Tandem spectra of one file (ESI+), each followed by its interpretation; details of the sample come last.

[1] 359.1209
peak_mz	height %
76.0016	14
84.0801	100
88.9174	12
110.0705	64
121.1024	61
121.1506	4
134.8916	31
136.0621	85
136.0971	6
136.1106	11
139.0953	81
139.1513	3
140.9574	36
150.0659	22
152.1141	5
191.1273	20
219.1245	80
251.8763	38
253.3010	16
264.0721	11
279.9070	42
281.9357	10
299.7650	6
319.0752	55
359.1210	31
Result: By mass alone: 136.0971 C5H14NO3+, 110.0705 C5H8N3+, 84.0801 C5H10N+. Possible markers: 110.0705 (histidine immonium), 84.0801 (lysine or pipecolate immonium). RT 7.6 min.

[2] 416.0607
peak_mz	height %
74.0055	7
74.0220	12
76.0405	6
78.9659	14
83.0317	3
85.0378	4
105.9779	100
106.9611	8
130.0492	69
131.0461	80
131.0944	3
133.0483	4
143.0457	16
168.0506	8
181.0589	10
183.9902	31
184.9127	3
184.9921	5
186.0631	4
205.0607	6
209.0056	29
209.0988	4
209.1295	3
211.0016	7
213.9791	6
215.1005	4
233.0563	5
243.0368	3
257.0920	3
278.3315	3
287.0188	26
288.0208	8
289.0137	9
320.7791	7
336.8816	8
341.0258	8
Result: Precursor loses C5H7NO3 to 287.0188. By mass alone: 130.0492 C5H8NO3+. RT 7.6 min.

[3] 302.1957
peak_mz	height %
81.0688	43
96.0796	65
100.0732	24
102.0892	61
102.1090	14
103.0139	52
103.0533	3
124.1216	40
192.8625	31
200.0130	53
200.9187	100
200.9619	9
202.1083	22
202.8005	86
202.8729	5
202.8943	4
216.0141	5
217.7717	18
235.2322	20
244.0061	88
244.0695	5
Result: Tentative composition C15H28NO5+. This scan alone may not settle the call. Much of the strong signal is not assigned to this ion. RT 7.6 min.

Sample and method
Sample origin: Homo sapiens
MS platform: 6540 Q-TOF LC/MS
Study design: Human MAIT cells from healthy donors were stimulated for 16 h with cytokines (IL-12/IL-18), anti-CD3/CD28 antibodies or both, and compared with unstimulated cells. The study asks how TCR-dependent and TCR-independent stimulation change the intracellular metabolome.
Time: 16 h
Material: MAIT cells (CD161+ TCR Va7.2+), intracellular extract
Treatment: IL-12/IL-18 plus anti-CD3/CD28
Dataset: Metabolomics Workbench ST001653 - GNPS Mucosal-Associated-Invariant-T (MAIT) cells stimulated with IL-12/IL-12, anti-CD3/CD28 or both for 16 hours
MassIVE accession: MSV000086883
